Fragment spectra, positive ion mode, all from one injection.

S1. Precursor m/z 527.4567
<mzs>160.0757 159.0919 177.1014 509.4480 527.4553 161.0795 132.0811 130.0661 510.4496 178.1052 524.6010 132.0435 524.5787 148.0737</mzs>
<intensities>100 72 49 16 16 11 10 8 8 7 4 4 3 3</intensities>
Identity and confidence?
Likely N-lignoceroyl-5-hydroxytryptamide, CCCCCCCCCCCCCCCCCCCCCCCC(=O)NCCc1c[nH]c2ccc(O)cc12 or a close isomer (C34H58N2O2, [M+H]+). Likely class: Indoles and derivatives. Estimated probability 0.79. Observed at 671 s.
Candidates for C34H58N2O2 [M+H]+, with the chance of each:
N-lignoceroyl-5-hydroxytryptamide, CCCCCCCCCCCCCCCCCCCCCCCC(=O)NCCc1c[nH]c2ccc(O)cc12 0.79
other 0.21

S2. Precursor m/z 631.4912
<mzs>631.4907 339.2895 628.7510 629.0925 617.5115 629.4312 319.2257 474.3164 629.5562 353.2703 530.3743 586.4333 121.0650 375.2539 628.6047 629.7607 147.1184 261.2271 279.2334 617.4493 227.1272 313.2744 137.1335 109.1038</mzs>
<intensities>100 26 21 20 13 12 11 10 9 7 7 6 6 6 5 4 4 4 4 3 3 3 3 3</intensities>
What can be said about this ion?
The ion is C37H68NaO6+. This scan alone may not settle the call. Observed at 673 s.

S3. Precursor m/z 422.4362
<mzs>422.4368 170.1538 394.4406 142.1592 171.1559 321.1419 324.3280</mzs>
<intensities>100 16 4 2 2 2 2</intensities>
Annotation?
Neutral losses: CO to 394.4406. The ion is C28H56NO+. This scan alone may not settle the call. Estimated probability 0.94. Observed at 681 s.
Candidates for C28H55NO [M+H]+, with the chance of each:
N-octadecyldec-9-enamide, C=CCCCCCCCC(=O)NCCCCCCCCCCCCCCCCCC 0.10
2-methyl-N-octadecylnon-8-enamide, C=CCCCCCC(C)C(=O)NCCCCCCCCCCCCCCCCCC 0.03
other 0.87

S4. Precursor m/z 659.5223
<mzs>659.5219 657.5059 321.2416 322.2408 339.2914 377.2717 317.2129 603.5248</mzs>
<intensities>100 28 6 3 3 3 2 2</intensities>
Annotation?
The ion is C39H72NaO6+. Observed at 683 s.

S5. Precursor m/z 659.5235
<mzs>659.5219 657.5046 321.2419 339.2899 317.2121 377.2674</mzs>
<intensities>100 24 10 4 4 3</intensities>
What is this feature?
Best ion formula, uncertain: C39H72NaO6+. This scan alone may not settle the call. Observed at 685 s.

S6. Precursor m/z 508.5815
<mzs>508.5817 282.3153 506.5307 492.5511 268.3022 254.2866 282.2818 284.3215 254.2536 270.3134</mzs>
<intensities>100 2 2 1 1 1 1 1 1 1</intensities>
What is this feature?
Assigned ions: 492.5511 C34H70N+, 282.3153 C19H40N+. Likely formula C35H74N ([M]+, ion C35H74N+). Observed at 686 s.

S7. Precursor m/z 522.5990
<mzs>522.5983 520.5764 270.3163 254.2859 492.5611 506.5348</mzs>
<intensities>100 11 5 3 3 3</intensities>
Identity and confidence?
The ion is C36H76N+. This scan alone may not settle the call. Observed at 695 s.

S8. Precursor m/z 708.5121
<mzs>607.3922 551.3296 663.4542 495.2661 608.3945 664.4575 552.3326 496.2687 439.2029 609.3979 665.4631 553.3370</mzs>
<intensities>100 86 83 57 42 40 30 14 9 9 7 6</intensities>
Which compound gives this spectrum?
Neutral losses: C2H7N to 663.4542. Candidate ion formulas, none certain: C44H71NO4P+ 0.15. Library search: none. Observed at 707 s.

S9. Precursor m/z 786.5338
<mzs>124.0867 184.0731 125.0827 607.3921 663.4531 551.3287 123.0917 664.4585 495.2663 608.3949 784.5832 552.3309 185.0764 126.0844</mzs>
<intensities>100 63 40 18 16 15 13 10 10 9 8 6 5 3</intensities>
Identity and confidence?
By mass alone: 125.0827 C5H9N4+, 124.0867 C6H10N3+, 123.0917 C7H11N2+. No confident formula. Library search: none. Observed at 709 s.

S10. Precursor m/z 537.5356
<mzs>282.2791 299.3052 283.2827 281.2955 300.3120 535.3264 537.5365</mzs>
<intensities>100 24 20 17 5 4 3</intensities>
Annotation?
[M+H]+ of C34H68N2O2; a weak lead is N-[2-(hexadecanoylamino)ethyl]hexadecanamide, CCCCCCCCCCCCCCCC(=O)NCCNC(=O)CCCCCCCCCCCCCCC or something close to it. Likely class: Fatty Acyls. Estimated probability 0.68. Observed at 715 s.
Candidates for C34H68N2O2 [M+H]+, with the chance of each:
N-[2-(hexadecanoylamino)ethyl]hexadecanamide, CCCCCCCCCCCCCCCC(=O)NCCNC(=O)CCCCCCCCCCCCCCC 0.68
other 0.32

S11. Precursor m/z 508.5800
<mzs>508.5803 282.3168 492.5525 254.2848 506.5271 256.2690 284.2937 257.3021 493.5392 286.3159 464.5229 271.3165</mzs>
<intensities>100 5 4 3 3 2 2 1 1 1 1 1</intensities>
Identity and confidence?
Best ion formula, uncertain: C35H74N+. This scan alone may not settle the call. Observed at 742 s.

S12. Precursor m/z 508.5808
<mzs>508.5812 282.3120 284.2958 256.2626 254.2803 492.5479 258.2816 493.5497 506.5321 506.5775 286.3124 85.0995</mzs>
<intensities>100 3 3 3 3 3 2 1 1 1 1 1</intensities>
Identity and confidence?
Best ion formula, uncertain: C35H74N+. This scan alone may not settle the call. Observed at 749 s.

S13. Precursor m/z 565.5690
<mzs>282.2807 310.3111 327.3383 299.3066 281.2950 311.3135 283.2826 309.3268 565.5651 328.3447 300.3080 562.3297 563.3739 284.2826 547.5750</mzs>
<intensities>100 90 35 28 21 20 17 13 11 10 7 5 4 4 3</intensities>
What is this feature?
The ion is C36H73N2O2+. Likely class: Fatty Acyls. Estimated probability 1.00. Observed at 780 s.

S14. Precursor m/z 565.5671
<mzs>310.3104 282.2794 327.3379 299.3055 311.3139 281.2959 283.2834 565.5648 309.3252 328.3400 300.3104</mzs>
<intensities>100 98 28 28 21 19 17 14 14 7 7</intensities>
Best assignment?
[M+H]+ of C36H72N2O2; a weak lead is N-[2-(hexadecanoylamino)ethyl]octadecanamide, CCCCCCCCCCCCCCCCCC(=O)NCCNC(=O)CCCCCCCCCCCCCCC or something close to it. Likely class: Fatty Acyls. Estimated probability 0.56. Observed at 781 s.
Candidates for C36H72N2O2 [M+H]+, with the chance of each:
N-[2-(hexadecanoylamino)ethyl]octadecanamide, CCCCCCCCCCCCCCCCCC(=O)NCCNC(=O)CCCCCCCCCCCCCCC 0.56
other 0.44

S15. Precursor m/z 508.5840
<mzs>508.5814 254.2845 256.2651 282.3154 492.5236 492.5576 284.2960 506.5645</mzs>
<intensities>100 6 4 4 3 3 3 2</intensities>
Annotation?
Best ion formula, uncertain: C35H74N+. This scan alone may not settle the call. Observed at 781 s.

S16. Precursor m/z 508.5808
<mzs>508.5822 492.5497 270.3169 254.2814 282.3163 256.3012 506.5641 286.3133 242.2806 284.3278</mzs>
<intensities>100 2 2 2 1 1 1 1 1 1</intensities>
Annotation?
The ion is C35H74N+. This scan alone may not settle the call. Estimated probability 0.95. Observed at 788 s.
Candidates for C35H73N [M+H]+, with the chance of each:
N-heptadecyl-N-methylheptadecan-1-amine, CCCCCCCCCCCCCCCCCN(C)CCCCCCCCCCCCCCCCC 0.13
N-heptadecan-2-yloctadecan-1-amine, CCCCCCCCCCCCCCCCCCNC(C)CCCCCCCCCCCCCCC 0.10
other 0.77

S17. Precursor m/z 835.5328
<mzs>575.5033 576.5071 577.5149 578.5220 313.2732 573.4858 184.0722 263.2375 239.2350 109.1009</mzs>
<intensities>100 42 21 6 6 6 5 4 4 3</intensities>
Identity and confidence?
Main product ions: 575.5033 C37H67O4+, 313.2732 C19H37O3+, 263.2375 C18H31O+. A weak lead: PI 34:2, C43H79O13P, [M+H]+. Estimated probability 0.64. Observed at 792 s.

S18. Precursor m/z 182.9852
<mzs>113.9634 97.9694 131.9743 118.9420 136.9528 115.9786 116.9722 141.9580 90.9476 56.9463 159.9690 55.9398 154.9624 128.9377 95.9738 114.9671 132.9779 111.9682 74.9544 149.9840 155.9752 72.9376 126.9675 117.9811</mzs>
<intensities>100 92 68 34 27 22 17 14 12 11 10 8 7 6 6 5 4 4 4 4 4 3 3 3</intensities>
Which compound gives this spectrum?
Likely inorganic or metal-containing ion. Estimated probability 0.80. Observed at 806 s.

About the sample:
Source given for the study: food metagenome
Mass spectrometer: maXis
This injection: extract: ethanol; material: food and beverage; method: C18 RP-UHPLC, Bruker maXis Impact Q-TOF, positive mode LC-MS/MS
Title: Global Foodomics dataset 3500
Tags: food
